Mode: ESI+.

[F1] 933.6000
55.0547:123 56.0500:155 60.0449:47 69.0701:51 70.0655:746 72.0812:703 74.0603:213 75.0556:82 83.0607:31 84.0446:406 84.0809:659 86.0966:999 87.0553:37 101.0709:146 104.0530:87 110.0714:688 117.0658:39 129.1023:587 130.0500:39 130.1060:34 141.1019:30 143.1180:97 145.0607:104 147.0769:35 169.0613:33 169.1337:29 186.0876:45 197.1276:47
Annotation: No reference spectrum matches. No formula scored well. Small ions: 145.0607 C5H9N2O3+, 143.1180 C7H15N2O+, 129.1023 C6H13N2O+, 110.0714 C5H8N3+, 101.0709 C4H9N2O+, 86.0966 C5H12N+, 84.0809 C5H10N+, 84.0446 C4H6NO+, 75.0556 C2H7N2O+, 74.0603 C3H8NO+, 72.0812 C4H10N+, 70.0655 C4H8N+, 69.0701 C5H9+, 56.0500 C3H6N+, 55.0547 C4H7+. Commonly read as 110.0714 (histidine immonium), 86.0966 (leucine or isoleucine immonium), 84.0809 (lysine or pipecolate immonium), though other structures fit. RT = 234 s

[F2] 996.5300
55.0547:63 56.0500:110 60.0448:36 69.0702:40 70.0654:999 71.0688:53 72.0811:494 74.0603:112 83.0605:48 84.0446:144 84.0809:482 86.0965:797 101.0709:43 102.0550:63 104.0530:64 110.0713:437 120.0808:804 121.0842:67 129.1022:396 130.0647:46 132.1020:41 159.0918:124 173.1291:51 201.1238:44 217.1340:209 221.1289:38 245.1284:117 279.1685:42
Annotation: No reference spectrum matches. No formula scored well. Small ions: 159.0918 C10H11N2+, 129.1022 C6H13N2O+, 120.0808 C8H10N+, 110.0713 C5H8N3+, 102.0550 C4H8NO2+, 86.0965 C5H12N+, 84.0809 C5H10N+, 84.0446 C4H6NO+, 74.0603 C3H8NO+, 72.0811 C4H10N+, 70.0654 C4H8N+, 56.0500 C3H6N+, 55.0547 C4H7+. Commonly read as 120.0808 (phenylalanine immonium), 110.0713 (histidine immonium), 86.0965 (leucine or isoleucine immonium), though other structures fit. RT = 272 s

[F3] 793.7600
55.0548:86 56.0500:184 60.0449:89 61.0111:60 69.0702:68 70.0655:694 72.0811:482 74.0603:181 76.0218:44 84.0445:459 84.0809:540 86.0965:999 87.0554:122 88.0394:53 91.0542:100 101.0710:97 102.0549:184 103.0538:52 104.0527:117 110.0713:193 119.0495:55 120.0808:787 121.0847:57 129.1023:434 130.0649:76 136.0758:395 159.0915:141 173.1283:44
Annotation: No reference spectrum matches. No formula scored well. Small ions: 159.0915 C10H11N2+, 136.0758 C8H10NO+, 130.0649 C9H8N+, 129.1023 C6H13N2O+, 120.0808 C8H10N+, 110.0713 C5H8N3+, 103.0538 C8H7+, 102.0549 C4H8NO2+, 101.0710 C4H9N2O+, 91.0542 C7H7+, 88.0394 C3H6NO2+, 87.0554 C3H7N2O+, 86.0965 C5H12N+, 84.0809 C5H10N+, 84.0445 C4H6NO+, 74.0603 C3H8NO+, 72.0811 C4H10N+, 70.0655 C4H8N+, 69.0702 C5H9+, 60.0449 C2H6NO+, 56.0500 C3H6N+, 55.0548 C4H7+. Commonly read as 136.0758 (tyrosine immonium), 120.0808 (phenylalanine immonium), 110.0713 (histidine immonium), though other structures fit. RT = 299 s

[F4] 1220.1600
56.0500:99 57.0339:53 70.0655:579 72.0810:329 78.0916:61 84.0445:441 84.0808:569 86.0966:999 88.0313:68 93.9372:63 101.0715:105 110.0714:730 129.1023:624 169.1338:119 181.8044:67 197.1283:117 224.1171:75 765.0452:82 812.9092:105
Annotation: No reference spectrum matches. No formula scored well. Small ions: 169.1338 C9H17N2O+, 129.1023 C6H13N2O+, 110.0714 C5H8N3+, 101.0715 C4H9N2O+, 86.0966 C5H12N+, 84.0808 C5H10N+, 84.0445 C4H6NO+, 72.0810 C4H10N+, 70.0655 C4H8N+, 57.0339 C3H5O+, 56.0500 C3H6N+. Commonly read as 110.0714 (histidine immonium), 86.0966 (leucine or isoleucine immonium), 84.0808 (lysine or pipecolate immonium), though other structures fit. RT = 235 s

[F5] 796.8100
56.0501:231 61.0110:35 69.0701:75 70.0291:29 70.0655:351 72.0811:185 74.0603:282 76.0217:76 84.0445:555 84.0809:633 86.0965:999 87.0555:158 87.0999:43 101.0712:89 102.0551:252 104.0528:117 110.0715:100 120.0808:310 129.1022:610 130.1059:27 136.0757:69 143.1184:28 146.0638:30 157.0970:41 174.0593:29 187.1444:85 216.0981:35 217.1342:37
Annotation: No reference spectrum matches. No formula scored well. Small ions: 136.0757 C8H10NO+, 129.1022 C6H13N2O+, 120.0808 C8H10N+, 110.0715 C5H8N3+, 102.0551 C4H8NO2+, 101.0712 C4H9N2O+, 87.0555 C3H7N2O+, 86.0965 C5H12N+, 84.0809 C5H10N+, 84.0445 C4H6NO+, 74.0603 C3H8NO+, 72.0811 C4H10N+, 70.0655 C4H8N+, 69.0701 C5H9+, 56.0501 C3H6N+. Commonly read as 120.0808 (phenylalanine immonium), 86.0965 (leucine or isoleucine immonium), 84.0809 (lysine or pipecolate immonium), though other structures fit. RT = 257 s

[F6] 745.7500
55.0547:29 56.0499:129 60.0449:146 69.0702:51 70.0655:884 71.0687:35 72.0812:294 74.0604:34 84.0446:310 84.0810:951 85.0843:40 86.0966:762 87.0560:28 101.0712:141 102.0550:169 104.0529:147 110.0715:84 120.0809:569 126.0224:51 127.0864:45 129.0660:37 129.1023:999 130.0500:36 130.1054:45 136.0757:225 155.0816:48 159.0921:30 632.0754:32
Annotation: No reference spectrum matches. No formula scored well. Small ions: 136.0757 C8H10NO+, 129.1023 C6H13N2O+, 120.0809 C8H10N+, 110.0715 C5H8N3+, 102.0550 C4H8NO2+, 101.0712 C4H9N2O+, 86.0966 C5H12N+, 84.0810 C5H10N+, 84.0446 C4H6NO+, 72.0812 C4H10N+, 70.0655 C4H8N+, 69.0702 C5H9+, 60.0449 C2H6NO+, 56.0499 C3H6N+. Commonly read as 136.0757 (tyrosine immonium), 120.0809 (phenylalanine immonium), 86.0966 (leucine or isoleucine immonium), though other structures fit. RT = 233 s

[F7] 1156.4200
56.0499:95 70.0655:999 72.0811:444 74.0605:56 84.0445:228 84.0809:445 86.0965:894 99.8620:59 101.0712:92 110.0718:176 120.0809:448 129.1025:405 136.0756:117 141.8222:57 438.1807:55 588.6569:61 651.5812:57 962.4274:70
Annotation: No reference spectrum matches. No formula scored well. Small ions: 136.0756 C8H10NO+, 129.1025 C6H13N2O+, 120.0809 C8H10N+, 101.0712 C4H9N2O+, 86.0965 C5H12N+, 84.0809 C5H10N+, 84.0445 C4H6NO+, 74.0605 C3H8NO+, 72.0811 C4H10N+, 70.0655 C4H8N+, 56.0499 C3H6N+. Commonly read as 120.0809 (phenylalanine immonium), 86.0965 (leucine or isoleucine immonium), 84.0809 (lysine or pipecolate immonium), though other structures fit. RT = 300 s

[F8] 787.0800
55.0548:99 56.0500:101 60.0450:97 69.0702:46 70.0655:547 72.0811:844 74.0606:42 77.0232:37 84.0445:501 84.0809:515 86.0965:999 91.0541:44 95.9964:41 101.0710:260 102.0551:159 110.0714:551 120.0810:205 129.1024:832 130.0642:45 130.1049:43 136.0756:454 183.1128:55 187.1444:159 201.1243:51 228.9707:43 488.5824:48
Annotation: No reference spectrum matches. No formula scored well. Small ions: 136.0756 C8H10NO+, 129.1024 C6H13N2O+, 120.0810 C8H10N+, 110.0714 C5H8N3+, 102.0551 C4H8NO2+, 101.0710 C4H9N2O+, 86.0965 C5H12N+, 84.0809 C5H10N+, 84.0445 C4H6NO+, 72.0811 C4H10N+, 70.0655 C4H8N+, 60.0450 C2H6NO+, 56.0500 C3H6N+, 55.0548 C4H7+. Commonly read as 136.0756 (tyrosine immonium), 120.0810 (phenylalanine immonium), 110.0714 (histidine immonium), though other structures fit. RT = 236 s

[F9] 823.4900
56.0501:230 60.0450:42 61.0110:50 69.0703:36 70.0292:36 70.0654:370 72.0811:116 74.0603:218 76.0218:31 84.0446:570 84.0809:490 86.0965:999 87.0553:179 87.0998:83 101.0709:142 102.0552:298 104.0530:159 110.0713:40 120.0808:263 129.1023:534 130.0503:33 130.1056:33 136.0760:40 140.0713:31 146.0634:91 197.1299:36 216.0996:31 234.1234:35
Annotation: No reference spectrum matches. No formula scored well. Small ions: 129.1023 C6H13N2O+, 120.0808 C8H10N+, 102.0552 C4H8NO2+, 101.0709 C4H9N2O+, 87.0553 C3H7N2O+, 86.0965 C5H12N+, 84.0809 C5H10N+, 84.0446 C4H6NO+, 74.0603 C3H8NO+, 72.0811 C4H10N+, 70.0654 C4H8N+, 56.0501 C3H6N+. Commonly read as 120.0808 (phenylalanine immonium), 86.0965 (leucine or isoleucine immonium), 84.0809 (lysine or pipecolate immonium), though other structures fit. RT = 255 s

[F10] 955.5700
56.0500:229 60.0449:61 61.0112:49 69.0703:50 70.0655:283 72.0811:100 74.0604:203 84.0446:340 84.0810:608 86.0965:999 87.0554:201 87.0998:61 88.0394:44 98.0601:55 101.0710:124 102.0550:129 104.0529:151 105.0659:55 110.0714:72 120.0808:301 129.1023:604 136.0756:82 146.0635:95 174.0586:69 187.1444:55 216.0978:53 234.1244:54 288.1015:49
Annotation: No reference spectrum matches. No formula scored well. Small ions: 136.0756 C8H10NO+, 129.1023 C6H13N2O+, 120.0808 C8H10N+, 110.0714 C5H8N3+, 105.0659 C3H9N2O2+, 102.0550 C4H8NO2+, 101.0710 C4H9N2O+, 98.0601 C5H8NO+, 87.0554 C3H7N2O+, 86.0965 C5H12N+, 84.0810 C5H10N+, 84.0446 C4H6NO+, 74.0604 C3H8NO+, 72.0811 C4H10N+, 70.0655 C4H8N+, 69.0703 C5H9+, 60.0449 C2H6NO+, 56.0500 C3H6N+. Commonly read as 120.0808 (phenylalanine immonium), 86.0965 (leucine or isoleucine immonium), 84.0810 (lysine or pipecolate immonium), though other structures fit. RT = 238 s

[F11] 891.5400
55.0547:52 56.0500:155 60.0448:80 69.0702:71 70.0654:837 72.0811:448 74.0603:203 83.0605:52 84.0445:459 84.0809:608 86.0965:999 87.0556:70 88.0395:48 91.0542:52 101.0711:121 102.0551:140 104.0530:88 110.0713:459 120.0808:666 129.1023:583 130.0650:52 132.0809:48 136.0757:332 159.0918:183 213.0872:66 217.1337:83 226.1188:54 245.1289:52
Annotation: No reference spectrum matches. No formula scored well. Small ions: 159.0918 C10H11N2+, 136.0757 C8H10NO+, 130.0650 C9H8N+, 129.1023 C6H13N2O+, 120.0808 C8H10N+, 110.0713 C5H8N3+, 102.0551 C4H8NO2+, 101.0711 C4H9N2O+, 91.0542 C7H7+, 87.0556 C3H7N2O+, 86.0965 C5H12N+, 84.0809 C5H10N+, 84.0445 C4H6NO+, 83.0605 C4H7N2+, 74.0603 C3H8NO+, 72.0811 C4H10N+, 70.0654 C4H8N+, 69.0702 C5H9+, 60.0448 C2H6NO+, 56.0500 C3H6N+, 55.0547 C4H7+. Commonly read as 159.0918 (tryptophan immonium), 136.0757 (tyrosine immonium), 120.0808 (phenylalanine immonium), though other structures fit. RT = 264 s

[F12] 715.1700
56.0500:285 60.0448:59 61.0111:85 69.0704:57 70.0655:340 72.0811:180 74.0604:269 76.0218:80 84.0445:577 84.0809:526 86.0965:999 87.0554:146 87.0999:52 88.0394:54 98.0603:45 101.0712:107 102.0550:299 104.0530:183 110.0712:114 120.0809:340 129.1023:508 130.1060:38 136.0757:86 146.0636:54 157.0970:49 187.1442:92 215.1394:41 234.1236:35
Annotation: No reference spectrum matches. No formula scored well. Small ions: 136.0757 C8H10NO+, 129.1023 C6H13N2O+, 120.0809 C8H10N+, 110.0712 C5H8N3+, 102.0550 C4H8NO2+, 101.0712 C4H9N2O+, 88.0394 C3H6NO2+, 87.0554 C3H7N2O+, 86.0965 C5H12N+, 84.0809 C5H10N+, 84.0445 C4H6NO+, 74.0604 C3H8NO+, 72.0811 C4H10N+, 70.0655 C4H8N+, 69.0704 C5H9+, 60.0448 C2H6NO+, 56.0500 C3H6N+. Commonly read as 120.0809 (phenylalanine immonium), 86.0965 (leucine or isoleucine immonium), 84.0809 (lysine or pipecolate immonium), though other structures fit. RT = 263 s

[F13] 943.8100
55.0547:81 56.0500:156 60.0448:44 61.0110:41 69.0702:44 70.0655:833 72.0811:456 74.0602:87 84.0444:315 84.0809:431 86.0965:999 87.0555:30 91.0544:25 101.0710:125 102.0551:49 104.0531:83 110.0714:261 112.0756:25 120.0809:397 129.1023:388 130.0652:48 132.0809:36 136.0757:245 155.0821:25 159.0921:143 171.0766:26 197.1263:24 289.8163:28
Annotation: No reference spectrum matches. No formula scored well. Small ions: 159.0921 C10H11N2+, 136.0757 C8H10NO+, 129.1023 C6H13N2O+, 120.0809 C8H10N+, 110.0714 C5H8N3+, 101.0710 C4H9N2O+, 86.0965 C5H12N+, 84.0809 C5H10N+, 84.0444 C4H6NO+, 74.0602 C3H8NO+, 72.0811 C4H10N+, 70.0655 C4H8N+, 56.0500 C3H6N+, 55.0547 C4H7+. Commonly read as 136.0757 (tyrosine immonium), 120.0809 (phenylalanine immonium), 110.0714 (histidine immonium), though other structures fit. RT = 294 s

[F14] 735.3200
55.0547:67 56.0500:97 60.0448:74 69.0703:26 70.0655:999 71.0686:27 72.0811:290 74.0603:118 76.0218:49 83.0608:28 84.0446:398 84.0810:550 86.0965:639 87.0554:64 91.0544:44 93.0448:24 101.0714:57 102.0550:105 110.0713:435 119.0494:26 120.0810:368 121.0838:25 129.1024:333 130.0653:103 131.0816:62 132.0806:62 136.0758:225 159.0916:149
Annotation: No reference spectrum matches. No formula scored well. Small ions: 159.0916 C10H11N2+, 136.0758 C8H10NO+, 132.0806 C9H10N+, 131.0816 C5H11N2O2+, 130.0653 C9H8N+, 129.1024 C6H13N2O+, 120.0810 C8H10N+, 110.0713 C5H8N3+, 102.0550 C4H8NO2+, 101.0714 C4H9N2O+, 87.0554 C3H7N2O+, 86.0965 C5H12N+, 84.0810 C5H10N+, 84.0446 C4H6NO+, 74.0603 C3H8NO+, 72.0811 C4H10N+, 70.0655 C4H8N+, 60.0448 C2H6NO+, 56.0500 C3H6N+, 55.0547 C4H7+. Commonly read as 136.0758 (tyrosine immonium), 120.0810 (phenylalanine immonium), 110.0713 (histidine immonium), though other structures fit. RT = 273 s

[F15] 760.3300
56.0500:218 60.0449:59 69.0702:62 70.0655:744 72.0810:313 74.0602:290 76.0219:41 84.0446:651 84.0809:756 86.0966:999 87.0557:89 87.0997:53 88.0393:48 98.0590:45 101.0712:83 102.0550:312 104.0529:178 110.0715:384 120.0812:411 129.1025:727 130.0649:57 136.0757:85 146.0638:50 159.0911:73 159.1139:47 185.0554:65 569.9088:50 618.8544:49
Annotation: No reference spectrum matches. No formula scored well. Small ions: 159.0911 C10H11N2+, 136.0757 C8H10NO+, 130.0649 C9H8N+, 129.1025 C6H13N2O+, 120.0812 C8H10N+, 110.0715 C5H8N3+, 102.0550 C4H8NO2+, 101.0712 C4H9N2O+, 87.0557 C3H7N2O+, 86.0966 C5H12N+, 84.0809 C5H10N+, 84.0446 C4H6NO+, 74.0602 C3H8NO+, 72.0810 C4H10N+, 70.0655 C4H8N+, 69.0702 C5H9+, 60.0449 C2H6NO+, 56.0500 C3H6N+. Commonly read as 120.0812 (phenylalanine immonium), 110.0715 (histidine immonium), 86.0966 (leucine or isoleucine immonium), though other structures fit. RT = 244 s

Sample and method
Species: Mus musculus
MS platform: Q Exactive
Method: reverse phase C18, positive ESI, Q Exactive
Material: liver
Extract: methanol-water (1:1)
Study: ABX 3D Mouse Plates 1-16
